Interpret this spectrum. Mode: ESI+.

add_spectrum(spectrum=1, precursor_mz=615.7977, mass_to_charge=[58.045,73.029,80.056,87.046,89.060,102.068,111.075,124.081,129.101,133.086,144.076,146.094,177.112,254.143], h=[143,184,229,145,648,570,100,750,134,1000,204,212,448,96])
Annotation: Small ions: 89.060 C4H9O2+, 73.029 C3H5O2+. Often a marker: 89.060 (polyethylene glycol unit); isomers are possible. No formula scored well. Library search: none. tR 5.0 min.

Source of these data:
Sample origin: Homo sapiens
Instrument: impact
Clinical group: inflammatory bowel disease
Material: intestinal biopsy
Repository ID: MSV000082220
